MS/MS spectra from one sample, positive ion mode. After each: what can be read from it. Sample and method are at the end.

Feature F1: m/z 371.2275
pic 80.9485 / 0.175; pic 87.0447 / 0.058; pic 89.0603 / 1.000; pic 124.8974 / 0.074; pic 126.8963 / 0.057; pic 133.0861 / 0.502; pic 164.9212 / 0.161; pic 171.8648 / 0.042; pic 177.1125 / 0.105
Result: Likely Octaethylene glycol, OCCOCCOCCOCCOCCOCCOCCOCCO (C16H34O9, [M+H]+). Likely class: Organooxygen compounds. RT 0.9 min.
Candidates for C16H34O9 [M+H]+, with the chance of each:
Octaethylene glycol, OCCOCCOCCOCCOCCOCCOCCOCCO: 89%
something else: 11%
Peak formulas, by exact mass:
87.0447 C4H7O2+
89.0603 C4H9O2+ from *CCOCCO
133.0861 C6H13O3+ from *CCOCCOCCO
177.1125 C8H17O4+ from *CCOCCOCCOCCO

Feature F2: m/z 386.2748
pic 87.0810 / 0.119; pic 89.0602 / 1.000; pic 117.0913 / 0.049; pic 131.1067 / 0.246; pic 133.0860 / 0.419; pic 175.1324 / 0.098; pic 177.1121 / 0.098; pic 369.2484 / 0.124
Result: [M+NH4]+ of C17H36O8; best candidate, uncertain: CCCOCCOCCOCCOCCOCCOCCOCCO. Likely class: Organooxygen compounds. RT 5.4 min.
Candidates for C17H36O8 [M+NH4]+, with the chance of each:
CCCOCCOCCOCCOCCOCCOCCOCCO: 63%
CC(C)OCCOCCOCCOCCOCCOCCOCCO: 6%
something else: 31%
Peak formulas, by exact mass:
87.0810 C5H11O+
89.0602 C4H9O2+
117.0913 C6H13O2+
131.1067 C7H15O2+
133.0860 C6H13O3+
177.1121 C8H17O4+
369.2484 C17H37O8+ (loss of NH3)

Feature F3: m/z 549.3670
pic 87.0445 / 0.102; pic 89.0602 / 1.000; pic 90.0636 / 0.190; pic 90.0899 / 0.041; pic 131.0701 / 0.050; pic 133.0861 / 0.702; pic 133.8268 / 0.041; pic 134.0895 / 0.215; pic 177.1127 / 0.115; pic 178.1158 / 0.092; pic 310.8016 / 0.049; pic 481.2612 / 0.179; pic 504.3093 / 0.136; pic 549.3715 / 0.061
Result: Best ion formula, uncertain: C24H54NO12+. What was isolated is the M+1 isotope of that ion. RT 4.0 min.

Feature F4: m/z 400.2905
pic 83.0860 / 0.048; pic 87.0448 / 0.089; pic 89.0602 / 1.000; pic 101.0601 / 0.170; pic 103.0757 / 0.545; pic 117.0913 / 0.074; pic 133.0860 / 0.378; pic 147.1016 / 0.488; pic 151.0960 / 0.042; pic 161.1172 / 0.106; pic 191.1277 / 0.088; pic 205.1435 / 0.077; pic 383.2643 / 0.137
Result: C18H42NO8+; most likely C18H38O8 as [M+NH4]+. No structure assigned. Likely class: Organooxygen compounds. RT 5.2 min.
Peak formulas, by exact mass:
83.0860 C6H11+
87.0448 C4H7O2+
89.0602 C4H9O2+
101.0601 C5H9O2+
103.0757 C5H11O2+
117.0913 C6H13O2+
133.0860 C6H13O3+
147.1016 C7H15O3+
151.0960 C6H15O4+
161.1172 C8H17O3+
191.1277 C9H19O4+
205.1435 C10H21O4+
383.2643 C18H39O8+ (loss of NH3)

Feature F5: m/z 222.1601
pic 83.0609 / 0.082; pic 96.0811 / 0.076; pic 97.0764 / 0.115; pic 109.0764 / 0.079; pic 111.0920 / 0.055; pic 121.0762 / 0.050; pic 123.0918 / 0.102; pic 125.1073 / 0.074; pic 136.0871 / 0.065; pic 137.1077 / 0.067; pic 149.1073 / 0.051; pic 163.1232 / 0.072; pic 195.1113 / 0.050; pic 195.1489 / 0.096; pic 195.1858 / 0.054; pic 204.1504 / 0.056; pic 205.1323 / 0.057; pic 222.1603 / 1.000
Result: Best ion formula, uncertain: C12H20N3O+. RT 0.5 min.
Peak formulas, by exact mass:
83.0609 C4H7N2+
96.0811 C6H10N+
97.0764 C5H9N2+
109.0764 C6H9N2+
111.0920 C6H11N2+
121.0762 C7H9N2+
123.0918 C7H11N2+ (loss of C5H9NO)
125.1073 C7H13N2+ (loss of C5H7NO)
136.0871 C7H10N3+ (loss of C5H10O)
137.1077 C8H13N2+ (loss of C4H7NO)
149.1073 C9H13N2+ (loss of C3H7NO)
163.1232 C10H15N2+ (loss of C2H5NO)
195.1489 C11H19N2O+ (loss of HCN)
204.1504 C12H18N3+ (loss of H2O)
222.1603 C12H20N3O+ precursor

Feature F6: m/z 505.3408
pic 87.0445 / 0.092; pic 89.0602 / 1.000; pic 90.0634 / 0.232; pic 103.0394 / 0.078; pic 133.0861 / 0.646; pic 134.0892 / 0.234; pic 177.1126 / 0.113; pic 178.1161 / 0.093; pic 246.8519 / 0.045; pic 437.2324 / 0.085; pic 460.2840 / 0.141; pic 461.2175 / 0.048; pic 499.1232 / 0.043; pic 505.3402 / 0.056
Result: C22H50NO11+; most likely C22H46O11 as [M+NH4]+. No structure assigned. What was isolated is the M+1 isotope of that ion. RT 3.8 min.

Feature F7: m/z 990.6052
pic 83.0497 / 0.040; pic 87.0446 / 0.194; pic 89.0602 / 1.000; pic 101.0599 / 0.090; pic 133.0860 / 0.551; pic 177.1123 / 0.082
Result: Small ions: 133.0860 C6H13O3+, 101.0599 C5H9O2+, 89.0602 C4H9O2+, 87.0446 C4H7O2+. RT 5.2 min.

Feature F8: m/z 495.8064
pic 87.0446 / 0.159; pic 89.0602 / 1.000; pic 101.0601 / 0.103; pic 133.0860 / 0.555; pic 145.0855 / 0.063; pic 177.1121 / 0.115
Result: Small ions: 133.0860 C6H13O3+, 101.0601 C5H9O2+, 89.0602 C4H9O2+, 87.0446 C4H7O2+. RT 5.2 min.

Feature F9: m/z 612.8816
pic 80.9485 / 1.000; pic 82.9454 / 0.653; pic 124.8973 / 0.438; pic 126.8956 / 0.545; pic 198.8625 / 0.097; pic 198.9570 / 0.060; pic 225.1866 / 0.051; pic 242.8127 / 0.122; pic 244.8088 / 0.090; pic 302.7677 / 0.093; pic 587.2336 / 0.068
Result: Likely inorganic or metal-containing ion. RT 0.6 min.

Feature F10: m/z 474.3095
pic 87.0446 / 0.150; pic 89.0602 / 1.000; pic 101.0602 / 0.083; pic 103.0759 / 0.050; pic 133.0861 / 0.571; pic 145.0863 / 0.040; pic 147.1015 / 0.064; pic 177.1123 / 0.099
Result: Small ions: 133.0861 C6H13O3+, 103.0759 C5H11O2+, 101.0602 C5H9O2+, 89.0602 C4H9O2+, 87.0446 C4H7O2+. RT 5.0 min.

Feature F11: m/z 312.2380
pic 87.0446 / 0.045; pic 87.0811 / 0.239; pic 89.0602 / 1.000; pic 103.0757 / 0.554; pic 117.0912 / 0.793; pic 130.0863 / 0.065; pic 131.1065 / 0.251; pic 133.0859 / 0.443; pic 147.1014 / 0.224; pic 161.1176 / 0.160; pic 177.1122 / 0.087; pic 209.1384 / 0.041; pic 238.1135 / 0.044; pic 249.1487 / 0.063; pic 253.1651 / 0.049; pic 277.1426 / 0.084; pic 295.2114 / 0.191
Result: Best ion formula, uncertain: C14H34NO6+. Another ion of the same compound would help confirm this. RT 5.5 min.
Peak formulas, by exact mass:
87.0446 C4H7O2+
87.0811 C5H11O+
89.0602 C4H9O2+
103.0757 C5H11O2+
117.0912 C6H13O2+
131.1065 C7H15O2+
133.0859 C6H13O3+
147.1014 C7H15O3+
161.1176 C8H17O3+
209.1384 C9H21O5+
253.1651 C11H25O6+ (loss of C3H9N)

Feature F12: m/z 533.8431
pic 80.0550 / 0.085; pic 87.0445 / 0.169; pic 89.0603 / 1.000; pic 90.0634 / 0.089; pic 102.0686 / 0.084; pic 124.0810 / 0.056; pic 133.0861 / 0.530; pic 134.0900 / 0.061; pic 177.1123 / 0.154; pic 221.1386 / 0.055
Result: Small ions: 133.0861 C6H13O3+, 89.0603 C4H9O2+, 87.0445 C4H7O2+. RT 5.7 min.

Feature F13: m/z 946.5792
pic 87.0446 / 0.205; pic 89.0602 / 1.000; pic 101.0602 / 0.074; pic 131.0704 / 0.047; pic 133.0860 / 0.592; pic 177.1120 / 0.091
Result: C41H88NO22+; most likely C41H84O22 as [M+NH4]+. No structure assigned. RT 5.1 min.
Peak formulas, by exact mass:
87.0446 C4H7O2+
89.0602 C4H9O2+
101.0602 C5H9O2+
131.0704 C6H11O3+
133.0860 C6H13O3+
177.1120 C8H17O4+

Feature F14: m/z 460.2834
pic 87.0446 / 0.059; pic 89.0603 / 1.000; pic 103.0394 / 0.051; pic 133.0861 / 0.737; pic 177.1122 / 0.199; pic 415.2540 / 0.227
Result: Small ions: 133.0861 C6H13O3+, 103.0394 C4H7O3+, 89.0603 C4H9O2+, 87.0446 C4H7O2+. Ranked ion formulas (unconfirmed): C22H42N3O5S+, score 0.08. RT 3.8 min.

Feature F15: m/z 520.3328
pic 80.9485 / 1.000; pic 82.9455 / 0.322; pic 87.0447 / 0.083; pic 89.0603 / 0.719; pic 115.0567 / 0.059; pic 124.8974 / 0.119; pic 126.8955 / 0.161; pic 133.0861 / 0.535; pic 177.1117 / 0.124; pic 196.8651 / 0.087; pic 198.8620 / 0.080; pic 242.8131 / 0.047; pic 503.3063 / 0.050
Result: Ion formula C22H50NO12+; adduct and structure open. Much of the strong signal is not assigned to this ion. RT 0.8 min.

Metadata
Source given for the study: environmental samples
Acquired on: Q Exactive
Preparation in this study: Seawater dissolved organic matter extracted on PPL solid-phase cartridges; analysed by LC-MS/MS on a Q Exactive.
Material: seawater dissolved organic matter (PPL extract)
Setting: coastal survey (MBHUI)
Extract: PPL solid phase extraction
Data set: Hawaii SMART and MBHUI coastal survey by LC-MS/MS
Keywords: DOM, Hawaii, Non-targeted LC-MS/MS
